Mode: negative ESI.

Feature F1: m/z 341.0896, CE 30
(59.0136, 1) = C2H3O2-
(83.0499, 1)
(96.9597, 20) = HO4S-
(113.0603, 1)
(121.0292, 1) = C7H5O2-
(131.0457, 3)
(139.0760, 1)
(171.1021, 2) = C9H15O3-
(185.1177, 1) = C10H17O3-
(197.1173, 2) = C11H17O3-
(201.1122, 2) = C10H17O4-
(209.1174, 3)
(223.1327, 1)
(226.1448, 1)
(227.1277, 1)
(235.1329, 2)
(241.0016, 1) = C6H9O8S-
(265.1442, 1)
(305.1756, 1)
(323.1918, 1)
(324.0868, 1)
(341.0895, 100) = precursor
What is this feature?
C12H21O9S-; most likely C12H22O9S as [M-H]-. No structure assigned. Retention time: 3.5 min.

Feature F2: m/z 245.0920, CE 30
(58.0296, 14) = C2H4NO-
(59.0136, 29) = C2H3O2-
(72.0452, 13) = C3H6NO-
(74.0245, 53) = C2H4NO2-
(98.0243, 12) = C4H4NO2-
(116.0349, 37) = C4H6NO3-
(116.0503, 11) = C8H6N-
(125.0963, 3)
(154.1313, 2)
(159.0919, 3)
(165.1279, 4)
(182.1256, 3)
(183.1383, 34)
(185.1175, 100)
(186.1210, 5)
(187.0966, 2)
(200.1363, 11)
(201.1026, 10) = C12H13N2O- (CO2 lost)
(203.0817, 82) = C11H11N2O2- (C2H2O lost)
(204.0847, 7)
(227.1280, 13)
(245.0919, 69) = precursor
What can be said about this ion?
Composition C13H13N2O3-; not identified further. The spectrum may be mixed. Retention time: 3.5 min.

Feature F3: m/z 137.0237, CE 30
(93.0342, 100) = C6H5O- (CO2 lost)
(94.0374, 4)
(137.0238, 89) = precursor
Identity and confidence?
[M-H]- of C7H6O3; best candidate, uncertain: Salicylic acid, O=C(O)c1ccccc1O. Retention time: 3.5 min.
Chance of each structure for C7H6O3 [M-H]-: Salicylic acid, O=C(O)c1ccccc1O: 52%; 4-Hydroxybenzoic acid, O=C(O)c1ccc(O)cc1: 18%; O=C(O)C1=CC(=CO)C=C1: 5%; not listed: 25%

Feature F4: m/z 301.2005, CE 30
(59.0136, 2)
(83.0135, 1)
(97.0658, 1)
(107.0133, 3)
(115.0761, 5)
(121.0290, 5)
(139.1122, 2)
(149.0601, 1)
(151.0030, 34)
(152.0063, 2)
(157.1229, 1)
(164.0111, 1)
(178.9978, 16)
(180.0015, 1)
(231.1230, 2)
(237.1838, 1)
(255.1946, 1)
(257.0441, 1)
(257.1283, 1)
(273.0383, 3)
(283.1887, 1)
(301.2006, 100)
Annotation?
Tentative composition C16H29O5-. The spectrum may be mixed. Retention time: 3.5 min.

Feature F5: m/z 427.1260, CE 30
(59.0136, 13) = C2H3O2-
(74.0244, 3)
(85.0293, 1)
(89.0243, 1)
(96.9597, 100) = HO4S-
(113.0240, 2)
(118.0505, 2)
(168.9804, 3)
(211.9991, 2)
(242.0090, 4)
(256.9961, 67) = C6H9O9S-
(257.9989, 3)
(299.0449, 2)
(312.0505, 6)
(329.0650, 2)
(369.0851, 2)
(384.2380, 4)
(395.1002, 6) = C15H23O10S- (CH4O lost)
(409.1165, 2)
(427.1262, 36) = precursor
What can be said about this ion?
Tentative composition C16H27O11S-. Retention time: 3.5 min.

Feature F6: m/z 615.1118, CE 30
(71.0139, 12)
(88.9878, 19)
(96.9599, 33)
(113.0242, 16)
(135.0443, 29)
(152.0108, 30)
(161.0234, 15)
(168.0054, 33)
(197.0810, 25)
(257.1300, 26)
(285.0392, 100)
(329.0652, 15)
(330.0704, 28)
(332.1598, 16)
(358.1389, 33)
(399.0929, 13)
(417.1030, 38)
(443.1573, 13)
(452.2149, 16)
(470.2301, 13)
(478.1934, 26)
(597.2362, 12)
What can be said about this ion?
By mass alone: 113.0242 C5H5O3-, 71.0139 C3H3O2-. Retention time: 3.5 min.

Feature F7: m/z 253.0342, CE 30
(59.0136, 100) = C2H3O2-
(60.0169, 2)
(87.0084, 39) = C3H3O3-
(88.0116, 1)
(103.0032, 36) = C3H3O4-
(112.9881, 1)
(121.0290, 58) = C7H5O2-
(122.0324, 2)
(130.9980, 17) = C4H3O5-
(161.0449, 1)
(161.1327, 1)
(193.0706, 3)
(208.0970, 5)
(209.0713, 5)
(209.0956, 1)
(234.0749, 2)
(235.1329, 2)
What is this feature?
[M-H]- of C11H10O7; best candidate, uncertain: Benzoyl meso-tartaric acid, O=C(OC(C(=O)O)C(O)C(=O)O)c1ccccc1. Class: Benzene and substituted derivatives. The spectrum may be mixed. Retention time: 3.6 min.
Chance of each structure for C11H10O7 [M-H]-: Benzoyl meso-tartaric acid, O=C(OC(C(=O)O)C(O)C(=O)O)c1ccccc1: 67%; 4-benzoyloxy-2,3-dihydroxy-4-oxobutanoic acid, O=C(OC(=O)C(O)C(O)C(=O)O)c1ccccc1: 8%; not listed: 25%

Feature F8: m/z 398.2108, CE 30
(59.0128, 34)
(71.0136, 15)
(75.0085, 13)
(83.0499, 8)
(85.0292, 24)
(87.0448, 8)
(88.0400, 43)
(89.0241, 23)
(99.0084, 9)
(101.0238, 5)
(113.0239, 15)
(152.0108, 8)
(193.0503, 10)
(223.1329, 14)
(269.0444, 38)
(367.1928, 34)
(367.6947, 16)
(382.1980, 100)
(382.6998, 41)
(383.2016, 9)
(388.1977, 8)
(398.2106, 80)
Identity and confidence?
By mass alone: 113.0239 C5H5O3-, 101.0238 C4H5O3-, 99.0084 C4H3O3-, 89.0241 C3H5O3-, 88.0400 C3H6NO2-, 87.0448 C4H7O2-, 85.0292 C4H5O2-, 83.0499 C5H7O-, 75.0085 C2H3O3-, 71.0136 C3H3O2-. The spectrum may be mixed. Retention time: 3.6 min.

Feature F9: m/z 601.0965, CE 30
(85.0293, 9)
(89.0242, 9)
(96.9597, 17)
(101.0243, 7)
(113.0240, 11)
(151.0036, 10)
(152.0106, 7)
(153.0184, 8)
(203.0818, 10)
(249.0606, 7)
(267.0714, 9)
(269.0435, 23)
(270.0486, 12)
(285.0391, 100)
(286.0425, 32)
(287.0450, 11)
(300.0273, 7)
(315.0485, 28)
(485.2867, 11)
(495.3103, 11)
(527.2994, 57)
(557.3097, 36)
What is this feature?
Tentative composition C31H21O13-. This ion alone may not settle the call. Retention time: 3.6 min.

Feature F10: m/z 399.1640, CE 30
(59.0136, 100) = C2H3O2-
(85.0292, 3)
(87.0084, 4)
(88.0400, 8)
(89.0240, 4)
(113.0241, 2)
(149.0452, 3)
(152.0105, 2)
(161.1329, 4) = C12H17-
(163.1117, 2)
(193.0505, 2)
(207.1017, 2)
(223.1329, 77) = C13H19O3-
(224.1363, 7)
(267.1229, 30) = C14H19O5-
(267.1574, 2)
(268.1255, 2)
(269.0443, 9)
(270.0478, 2)
(367.1919, 2)
(382.1977, 6)
(382.6999, 5)
What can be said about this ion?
Tentative composition C19H27O9-. Retention time: 3.7 min.

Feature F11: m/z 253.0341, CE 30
(59.0136, 100) = C2H3O2-
(60.0169, 1)
(81.0341, 2)
(83.0502, 2)
(87.0084, 41) = C3H3O3-
(99.0446, 4)
(101.0240, 1)
(103.0032, 37) = C3H3O4-
(121.0290, 58) = C7H5O2-
(122.0322, 3)
(130.9980, 19) = C4H3O5-
(136.0401, 1)
(137.0242, 2)
(161.0448, 2)
(171.1024, 2)
(181.1230, 2)
(191.1441, 2)
(193.0707, 4)
(193.1231, 2)
(208.0976, 3)
(234.0760, 1)
(235.1329, 7)
What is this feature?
[M-H]- of C11H10O7; best candidate, uncertain: Benzoyl meso-tartaric acid, O=C(OC(C(=O)O)C(O)C(=O)O)c1ccccc1. The spectrum may be mixed. Retention time: 3.7 min.
Chance of each structure for C11H10O7 [M-H]-: Benzoyl meso-tartaric acid, O=C(OC(C(=O)O)C(O)C(=O)O)c1ccccc1: 66%; 4-benzoyloxy-2,3-dihydroxy-4-oxobutanoic acid, O=C(OC(=O)C(O)C(O)C(=O)O)c1ccccc1: 8%; not listed: 26%

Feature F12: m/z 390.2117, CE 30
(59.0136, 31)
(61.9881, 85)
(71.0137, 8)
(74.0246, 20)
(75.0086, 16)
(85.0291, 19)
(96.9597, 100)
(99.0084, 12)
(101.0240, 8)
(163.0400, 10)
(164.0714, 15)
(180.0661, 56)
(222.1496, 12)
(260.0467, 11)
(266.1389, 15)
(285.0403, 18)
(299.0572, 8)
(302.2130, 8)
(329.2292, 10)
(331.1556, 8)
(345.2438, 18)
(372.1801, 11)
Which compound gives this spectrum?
By mass alone: 101.0240 C4H5O3-, 99.0084 C4H3O3-, 85.0291 C4H5O2-, 75.0086 C2H3O3-, 74.0246 C2H4NO2-, 71.0137 C3H3O2-, 59.0136 C2H3O2-. Retention time: 3.7 min.

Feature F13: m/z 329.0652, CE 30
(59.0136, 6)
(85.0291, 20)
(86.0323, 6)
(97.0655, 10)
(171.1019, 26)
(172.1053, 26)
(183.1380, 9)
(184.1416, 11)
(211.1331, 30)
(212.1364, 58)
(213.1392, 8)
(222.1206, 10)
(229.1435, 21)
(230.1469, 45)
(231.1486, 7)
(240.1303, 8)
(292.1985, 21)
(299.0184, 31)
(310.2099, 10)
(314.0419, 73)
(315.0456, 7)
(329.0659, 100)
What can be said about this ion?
C17H13O7-; most likely C17H14O7 as [M-H]-. No structure assigned. The spectrum may be mixed. Retention time: 3.7 min.

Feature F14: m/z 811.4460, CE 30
(85.0292, 3) = C4H5O2-
(99.0083, 1) = C4H3O3-
(101.0240, 2) = C4H5O3-
(113.0240, 5) = C5H5O3-
(147.0445, 1) = C9H7O2-
(157.0136, 1) = C6H5O5-
(175.0240, 1) = C6H7O6-
(329.0653, 1) = C17H13O7-
(333.0447, 1) = C12H13O11-
(793.4329, 1) = C42H65O14- (H2O lost)
(795.4492, 1)
(811.4438, 100) = precursor
Annotation?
C42H67O15-; most likely C42H68O15 as [M-H]-. No structure assigned. Retention time: 3.7 min.

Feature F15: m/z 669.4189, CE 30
(71.0135, 1) = C3H3O2-
(75.0084, 6) = C2H3O3-
(85.0291, 4) = C4H5O2-
(87.0447, 2) = C4H7O2-
(108.0212, 1) = C6H4O2-•
(109.0295, 1) = C6H5O2-
(113.0239, 4) = C5H5O3-
(152.0108, 5) = C7H4O4-•
(153.0168, 1)
(175.0235, 1) = C6H7O6-
(327.2167, 1) = C18H31O5-
(399.0909, 3)
(400.0951, 2)
(401.0973, 1)
(417.1017, 3)
(418.1049, 1)
(419.1087, 1)
(459.1127, 1)
(609.4037, 1)
(651.2250, 1)
(651.4070, 2) = C36H59O10- (H2O lost)
(669.4172, 100) = precursor
What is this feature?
C36H61O11-; most likely C36H62O11 as [M-H]-. No structure assigned. A better scan would help confirm this. Retention time: 3.7 min.

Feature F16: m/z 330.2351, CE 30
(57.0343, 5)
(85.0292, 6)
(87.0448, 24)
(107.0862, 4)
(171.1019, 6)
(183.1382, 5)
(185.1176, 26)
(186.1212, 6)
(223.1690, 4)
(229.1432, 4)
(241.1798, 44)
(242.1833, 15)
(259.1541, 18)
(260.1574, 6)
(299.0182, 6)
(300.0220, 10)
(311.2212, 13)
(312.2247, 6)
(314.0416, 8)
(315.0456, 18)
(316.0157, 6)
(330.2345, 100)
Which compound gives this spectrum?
Losses from the precursor: H2O to 312.2247. By mass alone: 107.0862 C8H11-, 87.0448 C4H7O2-, 85.0292 C4H5O2-, 57.0343 C3H5O-. Retention time: 3.7 min.

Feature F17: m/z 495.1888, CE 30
(55.0219, 5)
(59.0138, 1)
(96.9597, 26) = HO4S-
(109.0289, 1)
(113.0239, 1)
(153.0187, 1)
(256.9961, 3) = C6H9O9S-
(269.0444, 3) = C15H9O5-
(270.0481, 1)
(285.0381, 1)
(329.0640, 1)
(339.0754, 1)
(383.0998, 2) = C14H23O10S-
(425.1472, 3) = C17H29O10S- (C4H6O lost)
(495.1883, 100) = precursor
Annotation?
Tentative composition C21H35O11S-. Retention time: 3.7 min.

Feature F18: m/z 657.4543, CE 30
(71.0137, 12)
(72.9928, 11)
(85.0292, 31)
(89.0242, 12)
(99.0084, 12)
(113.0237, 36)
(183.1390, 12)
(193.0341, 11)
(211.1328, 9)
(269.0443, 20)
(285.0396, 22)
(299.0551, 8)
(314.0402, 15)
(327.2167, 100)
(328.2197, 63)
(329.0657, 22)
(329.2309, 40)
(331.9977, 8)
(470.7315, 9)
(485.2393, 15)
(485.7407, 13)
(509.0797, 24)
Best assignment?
By mass alone: 113.0237 C5H5O3-, 99.0084 C4H3O3-, 89.0242 C3H5O3-, 85.0292 C4H5O2-, 72.9928 C2HO3-, 71.0137 C3H3O2-. Retention time: 3.8 min.

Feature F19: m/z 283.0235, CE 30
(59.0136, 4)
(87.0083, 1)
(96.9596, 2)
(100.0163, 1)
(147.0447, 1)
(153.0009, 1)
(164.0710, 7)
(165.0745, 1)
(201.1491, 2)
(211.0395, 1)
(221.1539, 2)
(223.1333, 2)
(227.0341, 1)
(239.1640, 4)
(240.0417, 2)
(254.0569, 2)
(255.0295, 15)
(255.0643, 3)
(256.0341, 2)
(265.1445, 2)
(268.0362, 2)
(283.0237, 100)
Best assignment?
C15H7O6-; most likely C15H8O6 as [M-H]-. No structure assigned. The spectrum may be mixed. Retention time: 3.8 min.

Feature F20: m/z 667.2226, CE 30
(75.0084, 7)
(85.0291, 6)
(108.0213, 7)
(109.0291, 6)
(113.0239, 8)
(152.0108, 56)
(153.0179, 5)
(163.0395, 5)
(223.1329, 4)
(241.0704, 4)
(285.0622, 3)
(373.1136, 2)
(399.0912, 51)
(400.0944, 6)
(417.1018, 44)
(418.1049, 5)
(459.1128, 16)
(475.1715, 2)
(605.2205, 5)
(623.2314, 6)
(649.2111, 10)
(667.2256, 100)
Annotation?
Ranked ion formulas (unconfirmed): C32H35N4O12-, score 0.39. Losses from the precursor: H2O to 649.2111. By mass alone: 113.0239 C5H5O3-, 109.0291 C6H5O2-, 85.0291 C4H5O2-, 75.0084 C2H3O3-. Retention time: 3.8 min.

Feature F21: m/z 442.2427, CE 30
(59.0136, 11) = C2H3O2-
(71.0136, 13) = C3H3O2-
(88.0401, 28) = C3H6NO2-
(89.0242, 4) = C3H5O3-
(96.9597, 16)
(111.0812, 3) = C7H11O-
(115.0032, 19) = C4H3O4-
(132.0297, 5) = C4H6NO4-
(135.0309, 9)
(171.1018, 4) = C9H15O3-
(209.1177, 7) = C12H17O3-
(241.0017, 4)
(250.1802, 15) = C15H24NO2-
(251.1611, 6)
(309.2057, 5) = C18H29O4-
(327.2163, 28) = C18H31O5-
(328.2192, 3)
(353.1872, 4)
(369.1843, 5)
(370.1895, 3)
(398.2546, 12)
(442.2405, 100) = precursor
Annotation?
Tentative composition C22H36NO8-. Retention time: 3.8 min.

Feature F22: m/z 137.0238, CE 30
(93.0342, 100) = C6H5O- (CO2 lost)
(94.0374, 4)
(137.0238, 95) = precursor
What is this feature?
[M-H]- of C7H6O3; best candidate, uncertain: Salicylic acid, O=C(O)c1ccccc1O. Retention time: 3.8 min.
Chance of each structure for C7H6O3 [M-H]-: Salicylic acid, O=C(O)c1ccccc1O: 52%; 4-Hydroxybenzoic acid, O=C(O)c1ccc(O)cc1: 18%; O=C(O)C1=CC(=CO)C=C1: 5%; not listed: 25%

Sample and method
Sample origin: Medicago sativa (alfalfa silage)
Instrument: Thermo Orbitrap Exploris 120
Sample: treatment: Lactiplantibacillus plantarum BX62 inoculation; method: negative mode; material: alfalfa silage; factor: BX62 inoculation; chromatography: Reversed phase; Phenomenex Kinetex HILIC (50 x 2.1 mm, 2.6 μm); sample source: BX62 Silage
Project: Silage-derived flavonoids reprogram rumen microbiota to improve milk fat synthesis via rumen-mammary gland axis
